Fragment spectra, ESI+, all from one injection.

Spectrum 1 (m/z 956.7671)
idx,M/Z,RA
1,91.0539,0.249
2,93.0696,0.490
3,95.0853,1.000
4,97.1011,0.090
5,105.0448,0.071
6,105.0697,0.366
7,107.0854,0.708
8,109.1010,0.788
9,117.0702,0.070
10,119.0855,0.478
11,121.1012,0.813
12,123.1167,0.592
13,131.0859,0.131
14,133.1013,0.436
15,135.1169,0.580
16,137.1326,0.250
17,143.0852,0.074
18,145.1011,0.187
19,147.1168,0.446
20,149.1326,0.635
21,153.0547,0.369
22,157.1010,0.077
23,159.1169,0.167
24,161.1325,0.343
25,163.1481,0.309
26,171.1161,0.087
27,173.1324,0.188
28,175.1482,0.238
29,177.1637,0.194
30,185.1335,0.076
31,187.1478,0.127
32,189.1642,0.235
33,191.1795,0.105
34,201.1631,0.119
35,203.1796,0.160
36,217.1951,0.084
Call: Tentative composition C62H102NO6+. RT 68.5 min.
Peak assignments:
  217.1951 C16H25+
  203.1796 C15H23+
  201.1631 C15H21+
  191.1795 C14H23+
  189.1642 C14H21+
  187.1478 C14H19+
  185.1335 C14H17+
  177.1637 C13H21+
  175.1482 C13H19+
  173.1324 C13H17+
  171.1161 C13H15+
  163.1481 C12H19+
  161.1325 C12H17+
  159.1169 C12H15+
  157.1010 C12H13+
  153.0547 C8H9O3+
  149.1326 C11H17+
  147.1168 C11H15+
  145.1011 C11H13+
  143.0852 C11H11+
  137.1326 C10H17+
  135.1169 C10H15+
  133.1013 C10H13+
  131.0859 C10H11+
  123.1167 C9H15+
  121.1012 C9H13+
  119.0855 C9H11+
  117.0702 C9H9+
  109.1010 C8H13+
  107.0854 C8H11+
  105.0697 C8H9+
  97.1011 C7H13+
  95.0853 C7H11+
  93.0696 C7H9+
  91.0539 C7H7+

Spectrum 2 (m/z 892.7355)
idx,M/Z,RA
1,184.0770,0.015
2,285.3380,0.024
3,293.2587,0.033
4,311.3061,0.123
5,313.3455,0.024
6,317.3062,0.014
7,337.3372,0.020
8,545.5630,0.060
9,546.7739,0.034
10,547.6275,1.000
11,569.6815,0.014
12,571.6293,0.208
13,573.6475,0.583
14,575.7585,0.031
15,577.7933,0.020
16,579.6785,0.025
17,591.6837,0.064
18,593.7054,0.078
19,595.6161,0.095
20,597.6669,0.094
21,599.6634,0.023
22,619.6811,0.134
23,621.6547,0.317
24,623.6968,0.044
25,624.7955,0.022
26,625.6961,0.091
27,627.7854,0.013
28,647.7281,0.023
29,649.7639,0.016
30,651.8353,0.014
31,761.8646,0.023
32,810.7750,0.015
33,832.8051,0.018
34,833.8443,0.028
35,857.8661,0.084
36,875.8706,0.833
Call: Tentative composition C57H98NO6+. RT 68.4 min.

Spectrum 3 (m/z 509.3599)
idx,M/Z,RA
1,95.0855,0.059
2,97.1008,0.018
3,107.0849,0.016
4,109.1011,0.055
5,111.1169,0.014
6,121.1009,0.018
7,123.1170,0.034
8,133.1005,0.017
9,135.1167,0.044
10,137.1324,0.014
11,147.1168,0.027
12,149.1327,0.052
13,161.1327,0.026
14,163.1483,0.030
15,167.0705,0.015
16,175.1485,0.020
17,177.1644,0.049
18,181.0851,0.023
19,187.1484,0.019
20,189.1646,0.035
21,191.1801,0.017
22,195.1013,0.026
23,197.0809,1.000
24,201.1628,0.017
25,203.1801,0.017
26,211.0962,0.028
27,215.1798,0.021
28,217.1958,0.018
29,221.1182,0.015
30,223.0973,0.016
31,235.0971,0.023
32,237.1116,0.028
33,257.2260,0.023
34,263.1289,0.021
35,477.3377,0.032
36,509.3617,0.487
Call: Tentative composition C33H49O4+. Estimated probability 0.59. RT 69.5 min.
Peak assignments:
  509.3617 C33H49O4+ (precursor)
  197.0809 C10H13O4+
  177.1644 C13H21+
  149.1327 C11H17+
  135.1167 C10H15+
  109.1011 C8H13+
  95.0855 C7H11+

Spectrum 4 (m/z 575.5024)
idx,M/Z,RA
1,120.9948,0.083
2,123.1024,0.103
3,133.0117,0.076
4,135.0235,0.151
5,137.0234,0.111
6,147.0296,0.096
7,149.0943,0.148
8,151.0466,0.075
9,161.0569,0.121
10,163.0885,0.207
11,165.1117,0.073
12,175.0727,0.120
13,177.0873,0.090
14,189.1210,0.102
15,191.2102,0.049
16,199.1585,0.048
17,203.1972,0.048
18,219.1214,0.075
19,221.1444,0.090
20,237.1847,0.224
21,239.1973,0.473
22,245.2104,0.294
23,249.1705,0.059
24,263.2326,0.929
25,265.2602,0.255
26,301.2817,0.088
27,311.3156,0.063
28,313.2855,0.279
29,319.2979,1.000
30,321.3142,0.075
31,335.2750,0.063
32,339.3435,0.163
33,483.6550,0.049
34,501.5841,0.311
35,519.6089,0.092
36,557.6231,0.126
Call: Tentative composition C37H67O4+. RT 69.6 min.

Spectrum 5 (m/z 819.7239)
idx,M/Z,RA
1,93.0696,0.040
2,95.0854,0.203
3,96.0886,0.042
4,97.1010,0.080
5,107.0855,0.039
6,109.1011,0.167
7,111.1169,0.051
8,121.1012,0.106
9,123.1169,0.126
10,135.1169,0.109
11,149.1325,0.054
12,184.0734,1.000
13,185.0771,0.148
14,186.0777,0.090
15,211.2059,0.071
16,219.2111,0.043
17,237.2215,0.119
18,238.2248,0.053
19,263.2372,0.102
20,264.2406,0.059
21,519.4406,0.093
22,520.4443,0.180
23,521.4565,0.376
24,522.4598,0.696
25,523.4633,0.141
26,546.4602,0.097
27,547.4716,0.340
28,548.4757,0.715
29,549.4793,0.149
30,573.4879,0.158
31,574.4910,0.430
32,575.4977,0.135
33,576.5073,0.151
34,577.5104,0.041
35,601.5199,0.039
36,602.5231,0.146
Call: By mass alone: 149.1325 C11H17+, 135.1169 C10H15+, 123.1169 C9H15+, 121.1012 C9H13+, 111.1169 C8H15+, 109.1011 C8H13+, 97.1010 C7H13+, 95.0854 C7H11+. RT 68.8 min.

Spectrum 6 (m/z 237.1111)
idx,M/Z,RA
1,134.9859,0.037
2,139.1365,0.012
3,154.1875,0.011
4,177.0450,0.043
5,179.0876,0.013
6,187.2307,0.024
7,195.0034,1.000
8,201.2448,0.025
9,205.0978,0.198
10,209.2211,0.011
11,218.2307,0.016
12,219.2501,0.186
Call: The ion is C13H17O4+. This scan alone may not settle the call. Some main peaks are unassigned, so the spectrum may be mixed. RT 69.4 min.

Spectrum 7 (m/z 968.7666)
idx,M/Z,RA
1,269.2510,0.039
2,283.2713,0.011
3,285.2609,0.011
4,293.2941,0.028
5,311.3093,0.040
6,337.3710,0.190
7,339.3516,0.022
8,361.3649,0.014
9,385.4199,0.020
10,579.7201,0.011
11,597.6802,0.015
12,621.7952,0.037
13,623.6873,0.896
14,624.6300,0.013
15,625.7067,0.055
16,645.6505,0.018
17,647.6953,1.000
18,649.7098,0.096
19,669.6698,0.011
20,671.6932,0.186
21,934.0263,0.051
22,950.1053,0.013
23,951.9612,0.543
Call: Tentative composition C63H102NO6+. RT 68.6 min.

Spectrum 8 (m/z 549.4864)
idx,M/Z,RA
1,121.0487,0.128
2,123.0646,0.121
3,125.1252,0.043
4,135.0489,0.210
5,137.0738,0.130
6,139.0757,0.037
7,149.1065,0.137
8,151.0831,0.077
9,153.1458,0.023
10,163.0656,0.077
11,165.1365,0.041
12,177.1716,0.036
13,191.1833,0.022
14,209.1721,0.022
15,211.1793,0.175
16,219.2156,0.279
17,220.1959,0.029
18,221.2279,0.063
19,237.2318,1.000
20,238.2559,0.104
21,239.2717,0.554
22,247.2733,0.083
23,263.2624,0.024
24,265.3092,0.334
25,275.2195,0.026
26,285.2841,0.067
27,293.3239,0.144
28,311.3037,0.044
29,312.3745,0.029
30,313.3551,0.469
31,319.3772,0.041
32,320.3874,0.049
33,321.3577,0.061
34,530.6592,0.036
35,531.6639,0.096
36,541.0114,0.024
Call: The ion is C35H65O4+. This scan alone may not settle the call. Some main peaks are unassigned, so the spectrum may be mixed. RT 69.6 min.

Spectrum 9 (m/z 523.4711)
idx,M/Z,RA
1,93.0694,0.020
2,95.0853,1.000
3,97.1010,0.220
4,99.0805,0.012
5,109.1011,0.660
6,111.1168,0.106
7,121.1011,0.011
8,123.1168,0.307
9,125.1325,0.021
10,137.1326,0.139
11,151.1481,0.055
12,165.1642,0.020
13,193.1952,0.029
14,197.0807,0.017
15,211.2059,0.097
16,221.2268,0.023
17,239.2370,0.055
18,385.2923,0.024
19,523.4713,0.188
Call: Tentative composition C33H63O4+. RT 69.7 min.
Peak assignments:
  523.4713 C33H63O4+ (precursor)
  239.2370 C16H31O+
  211.2059 C14H27O+
  151.1481 C11H19+
  137.1326 C10H17+
  123.1168 C9H15+
  111.1168 C8H15+
  109.1011 C8H13+
  97.1010 C7H13+
  95.0853 C7H11+

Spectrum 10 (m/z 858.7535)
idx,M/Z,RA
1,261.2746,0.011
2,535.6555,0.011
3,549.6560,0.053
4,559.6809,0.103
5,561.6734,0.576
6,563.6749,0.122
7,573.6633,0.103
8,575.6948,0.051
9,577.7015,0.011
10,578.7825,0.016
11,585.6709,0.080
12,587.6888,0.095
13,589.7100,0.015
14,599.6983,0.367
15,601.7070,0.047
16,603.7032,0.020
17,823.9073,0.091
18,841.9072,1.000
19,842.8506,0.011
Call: The ion is C54H100NO6+. This scan alone may not settle the call. RT 69.5 min.

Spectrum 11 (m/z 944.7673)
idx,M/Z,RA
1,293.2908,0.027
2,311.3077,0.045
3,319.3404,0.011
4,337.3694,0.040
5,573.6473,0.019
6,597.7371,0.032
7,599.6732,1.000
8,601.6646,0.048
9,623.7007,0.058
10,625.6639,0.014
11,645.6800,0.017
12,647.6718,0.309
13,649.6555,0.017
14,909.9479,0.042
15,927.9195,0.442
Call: Tentative composition C61H102NO6+. RT 68.8 min.

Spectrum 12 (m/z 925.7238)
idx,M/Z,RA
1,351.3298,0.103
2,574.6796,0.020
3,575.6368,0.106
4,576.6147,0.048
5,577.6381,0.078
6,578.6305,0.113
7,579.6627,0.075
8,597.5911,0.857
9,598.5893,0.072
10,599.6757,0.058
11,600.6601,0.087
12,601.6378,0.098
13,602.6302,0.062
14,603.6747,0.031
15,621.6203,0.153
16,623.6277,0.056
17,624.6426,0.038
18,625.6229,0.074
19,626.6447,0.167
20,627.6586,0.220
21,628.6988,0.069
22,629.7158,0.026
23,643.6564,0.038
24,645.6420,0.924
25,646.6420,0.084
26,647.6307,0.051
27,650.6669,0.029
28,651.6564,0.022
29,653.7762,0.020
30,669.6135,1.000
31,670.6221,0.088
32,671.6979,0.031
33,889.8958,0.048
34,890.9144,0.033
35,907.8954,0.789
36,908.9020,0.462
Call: The ion is C59H98NaO6+. This scan alone may not settle the call. RT 69.6 min.

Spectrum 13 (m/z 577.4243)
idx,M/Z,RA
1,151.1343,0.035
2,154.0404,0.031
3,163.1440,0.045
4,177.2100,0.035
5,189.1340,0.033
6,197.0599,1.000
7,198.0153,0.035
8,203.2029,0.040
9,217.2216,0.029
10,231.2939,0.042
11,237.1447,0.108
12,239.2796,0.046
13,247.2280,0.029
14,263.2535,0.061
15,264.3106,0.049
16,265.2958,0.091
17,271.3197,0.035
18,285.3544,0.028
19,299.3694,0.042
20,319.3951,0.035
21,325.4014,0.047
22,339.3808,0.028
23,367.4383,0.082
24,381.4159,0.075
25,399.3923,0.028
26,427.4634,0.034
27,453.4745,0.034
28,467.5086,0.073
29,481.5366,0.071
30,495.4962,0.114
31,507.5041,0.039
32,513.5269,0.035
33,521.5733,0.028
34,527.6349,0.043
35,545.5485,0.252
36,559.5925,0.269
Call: Tentative composition C38H57O4+. Estimated probability 0.53. RT 69.4 min.
Peak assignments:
  197.0599 C13H9O2+

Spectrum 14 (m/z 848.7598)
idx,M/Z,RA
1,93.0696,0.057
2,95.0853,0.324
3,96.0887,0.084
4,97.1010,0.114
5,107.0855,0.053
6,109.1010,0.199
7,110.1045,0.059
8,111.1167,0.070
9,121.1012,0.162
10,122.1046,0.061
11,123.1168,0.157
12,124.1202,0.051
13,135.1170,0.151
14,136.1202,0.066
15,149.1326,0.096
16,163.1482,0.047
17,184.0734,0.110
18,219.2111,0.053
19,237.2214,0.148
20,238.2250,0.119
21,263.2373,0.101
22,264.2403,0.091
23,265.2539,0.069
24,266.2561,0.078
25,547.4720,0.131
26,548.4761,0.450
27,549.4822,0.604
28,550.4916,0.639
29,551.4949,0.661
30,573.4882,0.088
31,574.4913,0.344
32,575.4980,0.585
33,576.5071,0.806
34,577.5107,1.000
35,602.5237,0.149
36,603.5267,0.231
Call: Tentative composition C53H100NO6+. What was isolated is the M+2 isotope of that ion. RT 69.7 min.

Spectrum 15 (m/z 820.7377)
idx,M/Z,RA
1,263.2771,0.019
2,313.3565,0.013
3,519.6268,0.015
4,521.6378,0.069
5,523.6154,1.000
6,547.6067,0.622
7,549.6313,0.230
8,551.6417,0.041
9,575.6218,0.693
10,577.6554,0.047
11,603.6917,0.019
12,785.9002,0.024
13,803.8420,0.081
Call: The ion is C51H98NO6+. This scan alone may not settle the call. RT 69.8 min.

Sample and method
Organism or sample type: Papio anubis
Instrument: LTQ Orbitrap Velos (Thermo Scientific)
Material: fetal cardiac tissue
Title: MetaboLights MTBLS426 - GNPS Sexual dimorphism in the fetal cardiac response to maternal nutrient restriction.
Keywords: Papio anubis
MassIVE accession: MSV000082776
